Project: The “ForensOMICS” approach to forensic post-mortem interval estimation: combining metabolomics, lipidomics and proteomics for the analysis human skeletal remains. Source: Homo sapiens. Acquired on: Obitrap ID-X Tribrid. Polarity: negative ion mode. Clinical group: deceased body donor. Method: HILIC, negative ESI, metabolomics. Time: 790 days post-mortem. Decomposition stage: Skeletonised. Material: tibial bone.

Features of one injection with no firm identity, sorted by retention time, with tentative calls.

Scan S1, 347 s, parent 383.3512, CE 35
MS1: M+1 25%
(69.0983 10) (70.0291 11)
(249.0252 12) (276.2941 12)
(337.3461 45)(C23H45O- (CH2O2 lost)) (383.3515 100)(C24H47O3- (precursor))
Annotation?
Best ion formula, uncertain: C24H47O3-. Class: Fatty Acyls. Confidence 0.87.

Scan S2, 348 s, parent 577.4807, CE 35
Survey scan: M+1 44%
(148.1536 31) (191.8276 28)
(225.0591 31) (265.8305 29)
(281.2472 72)(C18H33O2-) (295.2263 49)(C18H31O3-)
(304.9124 69) (313.2364 100)(C18H33O4-)
(314.1426 29) (577.4806 85)(C36H65O5- (precursor))
What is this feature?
Best ion formula, uncertain: C36H65O5-. This scan alone may not settle the call. Confidence 0.77.

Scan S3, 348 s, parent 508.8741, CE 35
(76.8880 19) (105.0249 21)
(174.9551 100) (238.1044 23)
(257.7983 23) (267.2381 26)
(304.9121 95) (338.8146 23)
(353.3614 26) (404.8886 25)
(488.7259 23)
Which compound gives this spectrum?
Likely inorganic or metal-containing ion. Confidence 0.65. The spectrum may be mixed.

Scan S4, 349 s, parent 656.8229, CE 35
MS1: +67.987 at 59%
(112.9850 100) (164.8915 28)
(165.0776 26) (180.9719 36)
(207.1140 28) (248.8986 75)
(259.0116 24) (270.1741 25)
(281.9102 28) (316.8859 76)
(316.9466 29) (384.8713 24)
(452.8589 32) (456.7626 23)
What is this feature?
Likely inorganic or metal-containing ion. Confidence 0.65.

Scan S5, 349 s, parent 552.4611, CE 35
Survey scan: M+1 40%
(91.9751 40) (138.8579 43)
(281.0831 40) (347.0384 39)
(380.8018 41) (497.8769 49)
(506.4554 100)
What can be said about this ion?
The ion is C33H62NO5-. This scan alone may not settle the call.

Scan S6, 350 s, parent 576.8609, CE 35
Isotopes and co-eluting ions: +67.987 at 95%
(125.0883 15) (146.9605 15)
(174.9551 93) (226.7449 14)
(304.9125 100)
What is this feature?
Likely inorganic or metal-containing ion. Confidence 0.65.

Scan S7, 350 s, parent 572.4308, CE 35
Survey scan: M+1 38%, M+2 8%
(220.1459 2) (233.1536 16)(C15H21O2-)
(235.1691 1)(C15H23O2-) (267.2681 1)(C18H35O-)
(525.4296 1) (572.4299 100)(C35H58NO5- (precursor))
What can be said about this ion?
Best ion formula, uncertain: C35H58NO5-. Confidence 0.52.

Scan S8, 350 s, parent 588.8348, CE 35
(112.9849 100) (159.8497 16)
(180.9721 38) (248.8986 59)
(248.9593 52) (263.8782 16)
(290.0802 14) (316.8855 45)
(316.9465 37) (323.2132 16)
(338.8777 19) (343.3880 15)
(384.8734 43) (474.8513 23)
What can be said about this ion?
Likely inorganic or metal-containing ion. Confidence 0.80. The spectrum may be mixed.

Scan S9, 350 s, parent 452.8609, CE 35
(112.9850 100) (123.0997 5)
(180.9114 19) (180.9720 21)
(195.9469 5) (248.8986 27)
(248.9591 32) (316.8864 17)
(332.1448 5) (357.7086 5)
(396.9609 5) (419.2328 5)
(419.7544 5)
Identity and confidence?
Likely inorganic or metal-containing ion. Confidence 0.80. The spectrum may be mixed.

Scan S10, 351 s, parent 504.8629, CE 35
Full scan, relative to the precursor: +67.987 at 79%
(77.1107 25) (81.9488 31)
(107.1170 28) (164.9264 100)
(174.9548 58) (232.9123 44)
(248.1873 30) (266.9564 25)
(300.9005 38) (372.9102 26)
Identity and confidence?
Likely inorganic or metal-containing ion. Confidence 0.80.

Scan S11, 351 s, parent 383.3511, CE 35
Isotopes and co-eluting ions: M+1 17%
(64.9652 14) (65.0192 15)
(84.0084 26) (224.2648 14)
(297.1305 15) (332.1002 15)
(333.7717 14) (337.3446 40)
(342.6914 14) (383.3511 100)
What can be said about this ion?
Best ion formula, uncertain: C24H47O3-. This scan alone may not settle the call.

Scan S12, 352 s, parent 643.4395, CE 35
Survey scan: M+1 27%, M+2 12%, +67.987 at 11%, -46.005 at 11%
(165.0911 14)(C10H13O2-) (180.9825 11)
(181.0860 79)(C10H13O3-) (209.0801 18)(C11H13O4-)
(234.7715 14) (285.7780 12)
(324.9047 13) (451.3775 100)(C28H51O4-)
(453.0478 13) (479.3718 19)(C29H51O5-)
(516.8398 13)
Annotation?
Best ion formula, uncertain: C35H63O10-. Confidence 0.61.

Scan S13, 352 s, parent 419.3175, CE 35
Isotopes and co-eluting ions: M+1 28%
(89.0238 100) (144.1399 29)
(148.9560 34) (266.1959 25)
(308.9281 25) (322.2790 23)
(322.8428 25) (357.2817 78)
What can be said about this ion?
Unknown.

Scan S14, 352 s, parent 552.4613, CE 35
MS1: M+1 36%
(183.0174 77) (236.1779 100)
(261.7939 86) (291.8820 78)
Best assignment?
Best ion formula, uncertain: C33H62NO5-. This scan alone may not settle the call.

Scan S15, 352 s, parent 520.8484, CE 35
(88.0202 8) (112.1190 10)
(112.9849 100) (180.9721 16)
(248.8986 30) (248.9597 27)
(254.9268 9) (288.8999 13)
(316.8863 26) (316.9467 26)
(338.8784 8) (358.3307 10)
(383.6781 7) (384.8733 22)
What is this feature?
Likely inorganic or metal-containing ion. Confidence 0.80. The spectrum may be mixed.

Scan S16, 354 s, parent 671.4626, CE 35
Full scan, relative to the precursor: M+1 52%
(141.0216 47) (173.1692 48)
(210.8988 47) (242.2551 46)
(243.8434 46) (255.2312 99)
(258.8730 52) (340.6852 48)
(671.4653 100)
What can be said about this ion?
The ion is C37H68O8P-. This scan alone may not settle the call. Much of the strong signal is not assigned to this ion.

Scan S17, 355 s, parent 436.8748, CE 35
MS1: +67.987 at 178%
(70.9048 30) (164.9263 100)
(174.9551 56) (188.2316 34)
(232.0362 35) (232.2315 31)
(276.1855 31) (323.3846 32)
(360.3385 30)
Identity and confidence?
Likely inorganic or metal-containing ion. This scan alone may not settle the call. Confidence 0.78.

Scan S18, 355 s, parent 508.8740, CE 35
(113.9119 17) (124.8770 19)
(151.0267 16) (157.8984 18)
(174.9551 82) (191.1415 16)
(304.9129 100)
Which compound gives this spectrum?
Likely inorganic or metal-containing ion. Confidence 0.65. The spectrum may be mixed.

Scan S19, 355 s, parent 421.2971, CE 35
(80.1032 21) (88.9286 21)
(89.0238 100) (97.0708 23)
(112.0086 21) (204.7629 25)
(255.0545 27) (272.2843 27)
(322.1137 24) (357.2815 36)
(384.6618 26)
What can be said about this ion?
Precursor loses CH2O2 + H2O to 357.2815. The spectrum may be mixed.

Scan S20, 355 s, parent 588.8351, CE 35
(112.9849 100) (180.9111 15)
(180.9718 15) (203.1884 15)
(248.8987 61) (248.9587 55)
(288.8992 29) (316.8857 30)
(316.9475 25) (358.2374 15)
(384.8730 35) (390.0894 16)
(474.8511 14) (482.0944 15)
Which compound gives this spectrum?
Likely inorganic or metal-containing ion. Confidence 0.80. The spectrum may be mixed.

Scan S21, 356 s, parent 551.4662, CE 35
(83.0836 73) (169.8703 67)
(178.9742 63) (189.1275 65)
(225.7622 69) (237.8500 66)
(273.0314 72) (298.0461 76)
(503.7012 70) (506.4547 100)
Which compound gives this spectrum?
Best ion formula, uncertain: C34H63O5-. This ion alone may not settle the call. Much of the strong signal is not assigned to this ion. The spectrum may be mixed.

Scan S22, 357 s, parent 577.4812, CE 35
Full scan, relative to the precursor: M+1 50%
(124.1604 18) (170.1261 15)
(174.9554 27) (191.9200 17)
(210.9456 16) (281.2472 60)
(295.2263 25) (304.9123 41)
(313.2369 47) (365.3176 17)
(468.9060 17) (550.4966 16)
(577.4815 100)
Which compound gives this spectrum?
Best ion formula, uncertain: C36H65O5-. This scan alone may not settle the call.

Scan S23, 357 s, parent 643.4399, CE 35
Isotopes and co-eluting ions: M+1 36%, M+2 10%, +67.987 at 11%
(125.9905 7) (137.0964 7)(C9H13O-)
(144.0583 9) (165.0912 22)(C10H13O2-)
(181.0861 73)(C10H13O3-) (187.9211 8)
(209.0807 17)(C11H13O4-) (218.2252 7)
(451.3778 100)(C28H51O4-) (479.3721 25)(C29H51O5-)
(507.3203 9)(C25H47O10-) (597.3729 9)
Annotation?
Best ion formula, uncertain: C35H63O10-. Confidence 0.61.

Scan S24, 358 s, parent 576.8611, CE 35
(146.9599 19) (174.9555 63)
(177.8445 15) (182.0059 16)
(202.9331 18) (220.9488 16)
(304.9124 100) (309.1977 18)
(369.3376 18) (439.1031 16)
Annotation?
Likely inorganic or metal-containing ion. Confidence 0.80. The spectrum may be mixed.

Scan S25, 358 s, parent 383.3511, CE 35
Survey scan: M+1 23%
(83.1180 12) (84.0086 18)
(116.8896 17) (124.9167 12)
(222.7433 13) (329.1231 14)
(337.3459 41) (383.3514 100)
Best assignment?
Best ion formula, uncertain: C24H47O3-.

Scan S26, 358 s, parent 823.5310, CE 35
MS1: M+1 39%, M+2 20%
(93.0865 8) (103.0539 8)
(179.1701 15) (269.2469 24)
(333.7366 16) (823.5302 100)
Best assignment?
Tentatively the lipid PI 33:0 (C42H81O13P, [M-H]-).

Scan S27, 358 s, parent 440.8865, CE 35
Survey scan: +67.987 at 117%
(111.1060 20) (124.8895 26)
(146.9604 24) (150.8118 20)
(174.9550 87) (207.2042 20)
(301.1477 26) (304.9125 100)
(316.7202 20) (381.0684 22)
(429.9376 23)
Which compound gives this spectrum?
Likely inorganic or metal-containing ion. Confidence 0.65.

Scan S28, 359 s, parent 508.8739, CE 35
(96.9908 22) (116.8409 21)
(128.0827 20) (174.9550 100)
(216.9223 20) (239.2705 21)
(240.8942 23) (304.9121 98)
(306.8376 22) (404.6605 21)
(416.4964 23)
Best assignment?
Likely inorganic or metal-containing ion. Confidence 0.65. The spectrum may be mixed.

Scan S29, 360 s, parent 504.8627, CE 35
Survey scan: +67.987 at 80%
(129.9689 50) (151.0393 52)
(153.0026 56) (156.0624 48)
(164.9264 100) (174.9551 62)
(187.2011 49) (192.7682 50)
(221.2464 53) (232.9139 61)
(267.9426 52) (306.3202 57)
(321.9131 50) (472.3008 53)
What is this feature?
Likely inorganic or metal-containing ion. This scan alone may not settle the call. Confidence 0.78.
